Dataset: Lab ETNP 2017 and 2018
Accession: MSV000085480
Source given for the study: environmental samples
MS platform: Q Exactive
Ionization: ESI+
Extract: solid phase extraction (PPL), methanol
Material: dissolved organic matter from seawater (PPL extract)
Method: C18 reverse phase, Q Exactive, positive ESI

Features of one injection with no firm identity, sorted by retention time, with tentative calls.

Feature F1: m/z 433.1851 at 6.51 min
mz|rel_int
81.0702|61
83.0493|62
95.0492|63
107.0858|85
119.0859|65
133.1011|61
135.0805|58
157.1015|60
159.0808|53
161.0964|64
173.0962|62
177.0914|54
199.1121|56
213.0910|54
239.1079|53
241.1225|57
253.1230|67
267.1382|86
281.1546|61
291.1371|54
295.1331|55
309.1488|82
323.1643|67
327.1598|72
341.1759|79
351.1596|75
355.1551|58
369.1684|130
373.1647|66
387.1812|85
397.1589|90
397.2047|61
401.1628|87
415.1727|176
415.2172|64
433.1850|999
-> Ion formula probably C23H29O8+.
Annotated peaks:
- 81.0702: C6H9+
- 83.0493: C5H7O+
- 95.0492: C6H7O+
- 107.0858: C8H11+
- 119.0859: C9H11+
- 133.1011: C10H13+
- 135.0805: C9H11O+
- 157.1015: C12H13+
- 159.0808: C11H11O+
- 161.0964: C11H13O+
- 173.0962: C12H13O+
- 177.0914: C11H13O2+
- 199.1121: C14H15O+
- 213.0910: C14H13O2+
- 239.1079: C16H15O2+
- 241.1225: C16H17O2+
- 253.1230: C17H17O2+
- 267.1382: C18H19O2+
- 281.1546: C19H21O2+
- 295.1331: C19H19O3+
- 309.1488: C20H21O3+
- 323.1643: C21H23O3+
- 327.1598: C20H23O4+
- 341.1759: C21H25O4+ loss of C2H4O4
- 351.1596: C22H23O4+ loss of CH6O4
- 355.1551: C21H23O5+ loss of C2H6O3
- 373.1647: C21H25O6+ loss of C2H4O2
- 387.1812: C22H27O6+ loss of CH2O2
- 433.1850: precursor

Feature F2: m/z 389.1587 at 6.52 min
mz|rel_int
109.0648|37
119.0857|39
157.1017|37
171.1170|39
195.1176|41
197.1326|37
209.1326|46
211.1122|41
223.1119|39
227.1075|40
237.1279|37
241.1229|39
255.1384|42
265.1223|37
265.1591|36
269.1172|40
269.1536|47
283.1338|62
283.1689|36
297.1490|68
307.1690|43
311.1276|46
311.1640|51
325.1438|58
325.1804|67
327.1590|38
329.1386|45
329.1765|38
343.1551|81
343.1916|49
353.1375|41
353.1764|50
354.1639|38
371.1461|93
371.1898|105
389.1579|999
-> Ion formula probably C19H26NaO7+.
Annotated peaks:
- 109.0648: C7H9O+
- 119.0857: C9H11+
- 157.1017: C12H13+
- 171.1170: C13H15+
- 195.1176: C15H15+
- 197.1326: C15H17+
- 209.1326: C16H17+
- 211.1122: C15H15O+
- 223.1119: C16H15O+
- 227.1075: C15H15O2+
- 237.1279: C17H17O+
- 241.1229: C16H17O2+
- 255.1384: C17H19O2+
- 265.1223: C18H17O2+
- 269.1172: C17H17O3+
- 269.1536: C18H21O2+
- 283.1338: C18H19O3+
- 297.1490: C19H21O3+ loss of H5NaO4
- 311.1276: C19H19O4+ loss of H7NaO3
- 329.1386: C19H21O5+ loss of H5NaO2
- 371.1461: C19H24NaO6+ loss of H2O
- 389.1579: precursor

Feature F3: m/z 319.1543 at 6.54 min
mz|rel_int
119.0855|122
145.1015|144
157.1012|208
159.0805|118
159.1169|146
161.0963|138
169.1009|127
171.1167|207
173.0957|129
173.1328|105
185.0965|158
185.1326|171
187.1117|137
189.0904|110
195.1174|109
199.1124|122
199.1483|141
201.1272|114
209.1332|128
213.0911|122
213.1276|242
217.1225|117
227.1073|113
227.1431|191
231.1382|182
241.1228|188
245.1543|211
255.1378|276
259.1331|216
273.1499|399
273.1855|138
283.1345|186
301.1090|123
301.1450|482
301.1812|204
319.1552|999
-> The ion is C18H23O5+.
Annotated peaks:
- 119.0855: C9H11+
- 145.1015: C11H13+
- 157.1012: C12H13+
- 159.0805: C11H11O+
- 159.1169: C12H15+
- 161.0963: C11H13O+
- 169.1009: C13H13+
- 171.1167: C13H15+
- 173.0957: C12H13O+
- 173.1328: C13H17+
- 185.0965: C13H13O+
- 185.1326: C14H17+
- 187.1117: C13H15O+
- 189.0904: C12H13O2+
- 195.1174: C15H15+
- 199.1124: C14H15O+
- 199.1483: C15H19+
- 201.1272: C14H17O+
- 209.1332: C16H17+
- 213.0911: C14H13O2+
- 213.1276: C15H17O+
- 217.1225: C14H17O2+
- 227.1073: C15H15O2+ loss of C3H8O3
- 227.1431: C16H19O+ loss of C2H4O4
- 231.1382: C15H19O2+ loss of C3H4O3
- 241.1228: C16H17O2+ loss of C2H6O3
- 245.1543: C16H21O2+ loss of C2H2O3
- 255.1378: C17H19O2+ loss of CH2O2 + H2O
- 259.1331: C16H19O3+ loss of C2H4O2
- 273.1499: C17H21O3+ loss of CH2O2
- 319.1552: precursor

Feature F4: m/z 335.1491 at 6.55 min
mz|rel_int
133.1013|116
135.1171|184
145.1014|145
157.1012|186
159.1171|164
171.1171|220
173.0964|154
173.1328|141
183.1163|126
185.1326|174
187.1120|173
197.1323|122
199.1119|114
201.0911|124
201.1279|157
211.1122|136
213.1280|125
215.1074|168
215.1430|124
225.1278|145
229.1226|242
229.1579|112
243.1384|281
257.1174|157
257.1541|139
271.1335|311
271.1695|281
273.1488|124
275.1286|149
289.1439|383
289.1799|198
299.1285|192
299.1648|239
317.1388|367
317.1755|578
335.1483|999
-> C18H23O6+; most likely C18H22O6 as [M+H]+. No structure assigned.
Annotated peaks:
- 133.1013: C10H13+
- 135.1171: C10H15+
- 145.1014: C11H13+
- 157.1012: C12H13+
- 159.1171: C12H15+
- 171.1171: C13H15+
- 173.0964: C12H13O+
- 173.1328: C13H17+
- 183.1163: C14H15+
- 185.1326: C14H17+
- 187.1120: C13H15O+
- 197.1323: C15H17+
- 199.1119: C14H15O+
- 201.0911: C13H13O2+
- 201.1279: C14H17O+
- 211.1122: C15H15O+
- 213.1280: C15H17O+
- 215.1074: C14H15O2+
- 215.1430: C15H19O+
- 225.1278: C16H17O+
- 229.1226: C15H17O2+
- 243.1384: C16H19O2+ loss of C2H4O4
- 257.1174: C16H17O3+ loss of C2H6O3
- 257.1541: C17H21O2+ loss of CH2O4
- 271.1335: C17H19O3+ loss of CH2O2 + H2O
- 273.1488: C17H21O3+ loss of CH2O3
- 275.1286: C16H19O4+ loss of C2H4O2
- 289.1439: C17H21O4+ loss of CH2O2
- 299.1285: C18H19O4+ loss of 2 H2O
- 317.1388: C18H21O5+ loss of H2O
- 335.1483: precursor

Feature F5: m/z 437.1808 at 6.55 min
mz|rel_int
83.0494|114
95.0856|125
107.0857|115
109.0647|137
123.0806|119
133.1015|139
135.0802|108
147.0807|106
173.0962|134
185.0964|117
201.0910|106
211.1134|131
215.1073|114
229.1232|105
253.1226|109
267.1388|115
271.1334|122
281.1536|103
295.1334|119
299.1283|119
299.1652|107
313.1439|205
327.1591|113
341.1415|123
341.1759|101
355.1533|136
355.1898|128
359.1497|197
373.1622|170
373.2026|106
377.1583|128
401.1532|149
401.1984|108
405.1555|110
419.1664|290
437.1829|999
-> C22H29O9+; most likely C22H28O9 as [M+H]+. No structure assigned. Likely class: Prenol lipids.
Annotated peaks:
- 83.0494: C5H7O+
- 95.0856: C7H11+
- 107.0857: C8H11+
- 109.0647: C7H9O+
- 123.0806: C8H11O+
- 133.1015: C10H13+
- 135.0802: C9H11O+
- 147.0807: C10H11O+
- 173.0962: C12H13O+
- 185.0964: C13H13O+
- 201.0910: C13H13O2+
- 215.1073: C14H15O2+
- 229.1232: C15H17O2+
- 253.1226: C17H17O2+
- 267.1388: C18H19O2+
- 271.1334: C17H19O3+
- 281.1536: C19H21O2+
- 295.1334: C19H19O3+
- 299.1283: C18H19O4+
- 299.1652: C19H23O3+
- 313.1439: C19H21O4+
- 327.1591: C20H23O4+
- 341.1759: C21H25O4+ loss of CH4O5
- 359.1497: C20H23O6+ loss of C2H6O3
- 405.1555: C21H25O8+ loss of CH4O
- 437.1829: precursor

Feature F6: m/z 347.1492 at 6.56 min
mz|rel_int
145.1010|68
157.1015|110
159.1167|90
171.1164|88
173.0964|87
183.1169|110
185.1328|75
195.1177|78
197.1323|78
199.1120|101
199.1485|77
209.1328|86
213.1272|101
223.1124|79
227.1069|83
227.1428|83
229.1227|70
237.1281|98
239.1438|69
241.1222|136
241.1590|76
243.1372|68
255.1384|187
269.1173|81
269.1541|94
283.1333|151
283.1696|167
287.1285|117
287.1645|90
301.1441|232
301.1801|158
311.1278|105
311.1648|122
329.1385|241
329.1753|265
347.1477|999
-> C19H23O6+; most likely C19H22O6 as [M+H]+. No structure assigned.
Candidates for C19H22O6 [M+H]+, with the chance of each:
- Gibberellic acid, C=C1CC23CC1(O)CCC2C12C=CC(O)C(C)(C(=O)O1)C2C3C(=O)O (0.17)
- Ponalactone A, CC(C)C1OC(=O)C=C2C1=CC1OC(=O)C3(C)C(O)C4OC4C2(C)C13 (0.06)
- none of these (0.77)
Annotated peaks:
- 145.1010: C11H13+
- 157.1015: C12H13+
- 159.1167: C12H15+
- 171.1164: C13H15+
- 173.0964: C12H13O+
- 183.1169: C14H15+
- 185.1328: C14H17+
- 195.1177: C15H15+
- 197.1323: C15H17+
- 199.1120: C14H15O+
- 199.1485: C15H19+
- 209.1328: C16H17+
- 213.1272: C15H17O+
- 223.1124: C16H15O+
- 227.1069: C15H15O2+
- 227.1428: C16H19O+
- 229.1227: C15H17O2+
- 237.1281: C17H17O+
- 239.1438: C17H19O+
- 241.1222: C16H17O2+
- 241.1590: C17H21O+
- 255.1384: C17H19O2+ loss of C2H4O4
- 269.1173: C17H17O3+ loss of C2H6O3
- 269.1541: C18H21O2+ loss of CH2O4
- 283.1333: C18H19O3+ loss of CH2O2 + H2O
- 287.1285: C17H19O4+ loss of C2H4O2
- 301.1441: C18H21O4+ loss of CH2O2
- 311.1278: C19H19O4+ loss of 2 H2O
- 329.1385: C19H21O5+ loss of H2O
- 347.1477: precursor

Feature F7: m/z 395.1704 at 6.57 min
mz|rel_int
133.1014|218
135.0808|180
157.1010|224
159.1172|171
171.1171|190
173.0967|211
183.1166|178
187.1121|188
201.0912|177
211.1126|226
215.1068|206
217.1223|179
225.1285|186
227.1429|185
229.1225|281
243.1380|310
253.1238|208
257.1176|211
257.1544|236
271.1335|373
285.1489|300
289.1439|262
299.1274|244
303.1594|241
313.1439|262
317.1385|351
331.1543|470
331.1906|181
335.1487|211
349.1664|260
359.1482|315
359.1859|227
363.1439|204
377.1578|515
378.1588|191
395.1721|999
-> C20H27O8+; most likely C20H26O8 as [M+H]+. No structure assigned.
Annotated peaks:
- 133.1014: C10H13+
- 135.0808: C9H11O+
- 157.1010: C12H13+
- 159.1172: C12H15+
- 171.1171: C13H15+
- 173.0967: C12H13O+
- 183.1166: C14H15+
- 187.1121: C13H15O+
- 201.0912: C13H13O2+
- 211.1126: C15H15O+
- 215.1068: C14H15O2+
- 217.1223: C14H17O2+
- 225.1285: C16H17O+
- 227.1429: C16H19O+
- 229.1225: C15H17O2+
- 243.1380: C16H19O2+
- 257.1176: C16H17O3+
- 257.1544: C17H21O2+
- 271.1335: C17H19O3+
- 285.1489: C18H21O3+
- 289.1439: C17H21O4+
- 299.1274: C18H19O4+ loss of C2H8O4
- 303.1594: C18H23O4+ loss of C2H4O4
- 313.1439: C19H21O4+ loss of CH6O4
- 317.1385: C18H21O5+ loss of C2H6O3
- 331.1543: C19H23O5+ loss of CH2O2 + H2O
- 335.1487: C18H23O6+ loss of C2H4O2
- 363.1439: C19H23O7+ loss of CH4O
- 395.1721: precursor

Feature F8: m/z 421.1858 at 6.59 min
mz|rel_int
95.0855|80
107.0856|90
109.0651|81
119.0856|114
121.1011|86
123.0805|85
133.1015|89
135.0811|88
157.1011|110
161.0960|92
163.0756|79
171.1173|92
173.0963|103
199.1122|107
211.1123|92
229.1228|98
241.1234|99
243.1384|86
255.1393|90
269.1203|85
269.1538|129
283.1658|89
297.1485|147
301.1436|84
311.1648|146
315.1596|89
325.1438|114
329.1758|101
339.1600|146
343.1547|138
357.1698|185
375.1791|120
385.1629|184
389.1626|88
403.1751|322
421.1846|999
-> C22H29O8+; most likely C22H28O8 as [M+H]+. No structure assigned.
Annotated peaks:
- 95.0855: C7H11+
- 107.0856: C8H11+
- 109.0651: C7H9O+
- 119.0856: C9H11+
- 121.1011: C9H13+
- 123.0805: C8H11O+
- 133.1015: C10H13+
- 135.0811: C9H11O+
- 157.1011: C12H13+
- 161.0960: C11H13O+
- 163.0756: C10H11O2+
- 171.1173: C13H15+
- 173.0963: C12H13O+
- 199.1122: C14H15O+
- 211.1123: C15H15O+
- 229.1228: C15H17O2+
- 241.1234: C16H17O2+
- 243.1384: C16H19O2+
- 255.1393: C17H19O2+
- 269.1538: C18H21O2+
- 297.1485: C19H21O3+
- 301.1436: C18H21O4+
- 311.1648: C20H23O3+
- 315.1596: C19H23O4+
- 325.1438: C20H21O4+ loss of C2H8O4
- 329.1758: C20H25O4+ loss of C2H4O4
- 339.1600: C21H23O4+ loss of CH6O4
- 343.1547: C20H23O5+ loss of C2H6O3
- 357.1698: C21H25O5+ loss of CH2O2 + H2O
- 403.1751: C22H27O7+ loss of H2O
- 421.1846: precursor

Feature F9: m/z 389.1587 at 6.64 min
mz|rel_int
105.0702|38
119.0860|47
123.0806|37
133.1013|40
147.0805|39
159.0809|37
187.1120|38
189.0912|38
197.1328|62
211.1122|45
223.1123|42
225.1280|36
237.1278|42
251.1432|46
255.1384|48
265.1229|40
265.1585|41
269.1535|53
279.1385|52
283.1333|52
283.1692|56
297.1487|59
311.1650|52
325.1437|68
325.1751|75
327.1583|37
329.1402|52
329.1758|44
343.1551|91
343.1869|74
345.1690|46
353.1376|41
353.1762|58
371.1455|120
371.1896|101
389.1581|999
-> Ion formula probably C21H25O7+. This scan alone may not settle the call.
Annotated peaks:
- 105.0702: C8H9+
- 119.0860: C9H11+
- 123.0806: C8H11O+
- 133.1013: C10H13+
- 147.0805: C10H11O+
- 159.0809: C11H11O+
- 187.1120: C13H15O+
- 189.0912: C12H13O2+
- 197.1328: C15H17+
- 211.1122: C15H15O+
- 223.1123: C16H15O+
- 225.1280: C16H17O+
- 237.1278: C17H17O+
- 251.1432: C18H19O+
- 255.1384: C17H19O2+
- 265.1229: C18H17O2+
- 265.1585: C19H21O+
- 269.1535: C18H21O2+
- 279.1385: C19H19O2+
- 283.1333: C18H19O3+
- 283.1692: C19H23O2+
- 297.1487: C19H21O3+ loss of C2H4O4
- 311.1650: C20H23O3+ loss of CH2O4
- 325.1437: C20H21O4+ loss of CH2O2 + H2O
- 343.1551: C20H23O5+ loss of CH2O2
- 345.1690: C20H25O5+ loss of CO2
- 389.1581: precursor

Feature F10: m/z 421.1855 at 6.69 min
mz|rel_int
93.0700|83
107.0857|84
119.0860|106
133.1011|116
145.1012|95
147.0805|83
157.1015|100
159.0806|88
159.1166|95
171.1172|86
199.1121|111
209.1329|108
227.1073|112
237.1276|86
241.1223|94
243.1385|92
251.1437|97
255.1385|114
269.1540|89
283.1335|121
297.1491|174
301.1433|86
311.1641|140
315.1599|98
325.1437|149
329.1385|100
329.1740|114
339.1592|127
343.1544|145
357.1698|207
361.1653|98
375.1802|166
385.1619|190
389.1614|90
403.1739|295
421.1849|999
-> C22H29O8+; most likely C22H28O8 as [M+H]+. No structure assigned.
Candidates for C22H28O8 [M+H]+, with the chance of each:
- CC1CC12C(=O)C1=C(C(=O)C2O)C2(C)CCCC(C)(CC(=O)O)C2C(O)C1OC=O (0.10)
- none of these (0.90)
Annotated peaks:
- 93.0700: C7H9+
- 107.0857: C8H11+
- 119.0860: C9H11+
- 133.1011: C10H13+
- 145.1012: C11H13+
- 147.0805: C10H11O+
- 157.1015: C12H13+
- 159.0806: C11H11O+
- 159.1166: C12H15+
- 171.1172: C13H15+
- 199.1121: C14H15O+
- 209.1329: C16H17+
- 227.1073: C15H15O2+
- 237.1276: C17H17O+
- 241.1223: C16H17O2+
- 243.1385: C16H19O2+
- 251.1437: C18H19O+
- 255.1385: C17H19O2+
- 269.1540: C18H21O2+
- 283.1335: C18H19O3+
- 297.1491: C19H21O3+
- 301.1433: C18H21O4+
- 311.1641: C20H23O3+
- 315.1599: C19H23O4+
- 325.1437: C20H21O4+ loss of C2H8O4
- 329.1385: C19H21O5+ loss of C3H8O3
- 339.1592: C21H23O4+ loss of CH6O4
- 343.1544: C20H23O5+ loss of C2H6O3
- 357.1698: C21H25O5+ loss of CH2O2 + H2O
- 361.1653: C20H25O6+ loss of C2H4O2
- 375.1802: C21H27O6+ loss of CH2O2
- 421.1849: precursor

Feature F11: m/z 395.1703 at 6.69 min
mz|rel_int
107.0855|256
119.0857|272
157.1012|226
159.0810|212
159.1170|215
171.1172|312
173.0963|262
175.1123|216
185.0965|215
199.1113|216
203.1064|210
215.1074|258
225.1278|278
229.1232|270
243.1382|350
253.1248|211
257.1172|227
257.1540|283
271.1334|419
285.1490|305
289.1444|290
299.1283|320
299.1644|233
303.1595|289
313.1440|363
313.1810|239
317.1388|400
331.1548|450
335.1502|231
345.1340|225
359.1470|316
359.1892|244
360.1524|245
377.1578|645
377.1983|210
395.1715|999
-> C20H27O8+; most likely C20H26O8 as [M+H]+. No structure assigned.
Annotated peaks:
- 107.0855: C8H11+
- 119.0857: C9H11+
- 157.1012: C12H13+
- 159.0810: C11H11O+
- 159.1170: C12H15+
- 171.1172: C13H15+
- 173.0963: C12H13O+
- 175.1123: C12H15O+
- 185.0965: C13H13O+
- 199.1113: C14H15O+
- 203.1064: C13H15O2+
- 215.1074: C14H15O2+
- 225.1278: C16H17O+
- 229.1232: C15H17O2+
- 243.1382: C16H19O2+
- 257.1172: C16H17O3+
- 257.1540: C17H21O2+
- 271.1334: C17H19O3+
- 285.1490: C18H21O3+
- 289.1444: C17H21O4+
- 299.1283: C18H19O4+ loss of C2H8O4
- 299.1644: C19H23O3+ loss of CH4O5
- 303.1595: C18H23O4+ loss of C2H4O4
- 313.1440: C19H21O4+ loss of CH6O4
- 317.1388: C18H21O5+ loss of C2H6O3
- 331.1548: C19H23O5+ loss of CH2O2 + H2O
- 335.1502: C18H23O6+ loss of C2H4O2
- 345.1340: C19H21O6+ loss of CH6O2
- 395.1715: precursor

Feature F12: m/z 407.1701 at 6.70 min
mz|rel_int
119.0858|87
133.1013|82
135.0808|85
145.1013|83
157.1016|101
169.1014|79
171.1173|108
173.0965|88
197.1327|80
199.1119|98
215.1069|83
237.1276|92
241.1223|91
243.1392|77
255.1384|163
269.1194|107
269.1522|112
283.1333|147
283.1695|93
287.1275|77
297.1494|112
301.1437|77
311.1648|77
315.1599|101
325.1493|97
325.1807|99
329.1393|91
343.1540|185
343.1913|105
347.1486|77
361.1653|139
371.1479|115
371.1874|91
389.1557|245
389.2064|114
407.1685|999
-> C21H27O8+; most likely C21H26O8 as [M+H]+. No structure assigned.
Annotated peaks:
- 119.0858: C9H11+
- 133.1013: C10H13+
- 135.0808: C9H11O+
- 145.1013: C11H13+
- 157.1016: C12H13+
- 169.1014: C13H13+
- 171.1173: C13H15+
- 173.0965: C12H13O+
- 197.1327: C15H17+
- 199.1119: C14H15O+
- 215.1069: C14H15O2+
- 237.1276: C17H17O+
- 241.1223: C16H17O2+
- 243.1392: C16H19O2+
- 255.1384: C17H19O2+
- 283.1333: C18H19O3+
- 283.1695: C19H23O2+
- 287.1275: C17H19O4+
- 297.1494: C19H21O3+
- 301.1437: C18H21O4+
- 311.1648: C20H23O3+ loss of CH4O5
- 315.1599: C19H23O4+ loss of C2H4O4
- 329.1393: C19H21O5+ loss of C2H6O3
- 343.1540: C20H23O5+ loss of CH2O2 + H2O
- 347.1486: C19H23O6+ loss of C2H4O2
- 361.1653: C20H25O6+ loss of CH2O2
- 407.1685: precursor

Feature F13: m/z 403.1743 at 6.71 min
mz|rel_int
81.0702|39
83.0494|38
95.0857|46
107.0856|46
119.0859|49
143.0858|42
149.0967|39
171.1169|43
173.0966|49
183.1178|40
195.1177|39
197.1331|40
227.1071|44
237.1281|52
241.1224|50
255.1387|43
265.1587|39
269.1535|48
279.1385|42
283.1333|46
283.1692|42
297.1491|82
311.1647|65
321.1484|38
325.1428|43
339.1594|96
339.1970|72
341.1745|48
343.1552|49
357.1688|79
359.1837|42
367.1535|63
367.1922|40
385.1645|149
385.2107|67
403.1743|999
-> Ion formula probably C22H27O7+. This scan alone may not settle the call.
Annotated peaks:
- 81.0702: C6H9+
- 83.0494: C5H7O+
- 95.0857: C7H11+
- 107.0856: C8H11+
- 119.0859: C9H11+
- 143.0858: C11H11+
- 149.0967: C10H13O+
- 171.1169: C13H15+
- 173.0966: C12H13O+
- 183.1178: C14H15+
- 195.1177: C15H15+
- 197.1331: C15H17+
- 227.1071: C15H15O2+
- 237.1281: C17H17O+
- 241.1224: C16H17O2+
- 255.1387: C17H19O2+
- 265.1587: C19H21O+
- 269.1535: C18H21O2+
- 279.1385: C19H19O2+
- 283.1333: C18H19O3+
- 283.1692: C19H23O2+
- 297.1491: C19H21O3+
- 311.1647: C20H23O3+ loss of C2H4O4
- 321.1484: C21H21O3+ loss of CH6O4
- 339.1594: C21H23O4+ loss of CH2O2 + H2O
- 341.1745: C21H25O4+ loss of CH2O3
- 343.1552: C20H23O5+ loss of C2H4O2
- 367.1535: C22H23O5+ loss of 2 H2O
- 385.1645: C22H25O6+ loss of H2O
- 403.1743: precursor

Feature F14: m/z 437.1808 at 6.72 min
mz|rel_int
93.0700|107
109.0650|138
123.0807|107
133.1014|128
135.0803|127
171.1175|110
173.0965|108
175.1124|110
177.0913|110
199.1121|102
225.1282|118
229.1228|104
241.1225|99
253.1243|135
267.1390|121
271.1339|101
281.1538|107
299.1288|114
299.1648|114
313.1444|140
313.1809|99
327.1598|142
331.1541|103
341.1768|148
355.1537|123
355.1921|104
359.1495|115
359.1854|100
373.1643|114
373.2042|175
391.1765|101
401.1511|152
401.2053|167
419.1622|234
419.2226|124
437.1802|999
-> Ion formula probably C22H29O9+.
Annotated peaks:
- 93.0700: C7H9+
- 109.0650: C7H9O+
- 123.0807: C8H11O+
- 133.1014: C10H13+
- 135.0803: C9H11O+
- 171.1175: C13H15+
- 173.0965: C12H13O+
- 175.1124: C12H15O+
- 177.0913: C11H13O2+
- 199.1121: C14H15O+
- 225.1282: C16H17O+
- 229.1228: C15H17O2+
- 241.1225: C16H17O2+
- 267.1390: C18H19O2+
- 271.1339: C17H19O3+
- 281.1538: C19H21O2+
- 299.1288: C18H19O4+
- 299.1648: C19H23O3+
- 313.1444: C19H21O4+
- 313.1809: C20H25O3+
- 327.1598: C20H23O4+
- 331.1541: C19H23O5+
- 355.1537: C21H23O5+ loss of CH6O4
- 359.1495: C20H23O6+ loss of C2H6O3
- 359.1854: C21H27O5+ loss of CH2O4
- 373.1643: C21H25O6+ loss of CH2O2 + H2O
- 391.1765: C21H27O7+ loss of CH2O2
- 437.1802: precursor

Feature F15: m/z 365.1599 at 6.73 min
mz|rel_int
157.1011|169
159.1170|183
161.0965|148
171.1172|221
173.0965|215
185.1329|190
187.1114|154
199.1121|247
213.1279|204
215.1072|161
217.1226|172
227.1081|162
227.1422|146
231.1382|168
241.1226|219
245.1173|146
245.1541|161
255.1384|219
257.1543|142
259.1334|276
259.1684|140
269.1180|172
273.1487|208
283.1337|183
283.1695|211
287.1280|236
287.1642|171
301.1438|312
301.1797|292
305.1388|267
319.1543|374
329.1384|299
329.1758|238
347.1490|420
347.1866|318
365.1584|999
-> C19H25O7+; most likely C19H24O7 as [M+H]+. No structure assigned.
Annotated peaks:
- 157.1011: C12H13+
- 159.1170: C12H15+
- 161.0965: C11H13O+
- 171.1172: C13H15+
- 173.0965: C12H13O+
- 185.1329: C14H17+
- 187.1114: C13H15O+
- 199.1121: C14H15O+
- 213.1279: C15H17O+
- 215.1072: C14H15O2+
- 217.1226: C14H17O2+
- 231.1382: C15H19O2+
- 241.1226: C16H17O2+
- 245.1173: C15H17O3+
- 245.1541: C16H21O2+
- 255.1384: C17H19O2+
- 257.1543: C17H21O2+
- 259.1334: C16H19O3+
- 269.1180: C17H17O3+ loss of C2H8O4
- 273.1487: C17H21O3+ loss of C2H4O4
- 283.1337: C18H19O3+ loss of CH6O4
- 287.1280: C17H19O4+ loss of C2H6O3
- 287.1642: C18H23O3+ loss of CH2O4
- 301.1438: C18H21O4+ loss of CH2O2 + H2O
- 305.1388: C17H21O5+ loss of C2H4O2
- 319.1543: C18H23O5+ loss of CH2O2
- 329.1384: C19H21O5+ loss of 2 H2O
- 347.1490: C19H23O6+ loss of H2O
- 365.1584: precursor

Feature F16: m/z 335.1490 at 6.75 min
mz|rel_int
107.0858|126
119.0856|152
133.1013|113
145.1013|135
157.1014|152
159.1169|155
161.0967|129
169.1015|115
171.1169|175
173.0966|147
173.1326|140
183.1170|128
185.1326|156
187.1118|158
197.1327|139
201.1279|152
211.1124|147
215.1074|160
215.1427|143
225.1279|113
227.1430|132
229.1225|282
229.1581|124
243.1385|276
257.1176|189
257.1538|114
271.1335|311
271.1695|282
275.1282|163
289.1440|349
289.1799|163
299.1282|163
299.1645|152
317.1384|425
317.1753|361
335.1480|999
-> C18H23O6+; most likely C18H22O6 as [M+H]+. No structure assigned.
Annotated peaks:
- 107.0858: C8H11+
- 119.0856: C9H11+
- 133.1013: C10H13+
- 145.1013: C11H13+
- 157.1014: C12H13+
- 159.1169: C12H15+
- 161.0967: C11H13O+
- 169.1015: C13H13+
- 171.1169: C13H15+
- 173.0966: C12H13O+
- 173.1326: C13H17+
- 183.1170: C14H15+
- 185.1326: C14H17+
- 187.1118: C13H15O+
- 197.1327: C15H17+
- 201.1279: C14H17O+
- 211.1124: C15H15O+
- 215.1074: C14H15O2+
- 215.1427: C15H19O+
- 225.1279: C16H17O+
- 227.1430: C16H19O+
- 229.1225: C15H17O2+
- 229.1581: C16H21O+
- 243.1385: C16H19O2+ loss of C2H4O4
- 257.1176: C16H17O3+ loss of C2H6O3
- 257.1538: C17H21O2+ loss of CH2O4
- 271.1335: C17H19O3+ loss of CH2O2 + H2O
- 275.1282: C16H19O4+ loss of C2H4O2
- 289.1440: C17H21O4+ loss of CH2O2
- 299.1282: C18H19O4+ loss of 2 H2O
- 317.1384: C18H21O5+ loss of H2O
- 335.1480: precursor
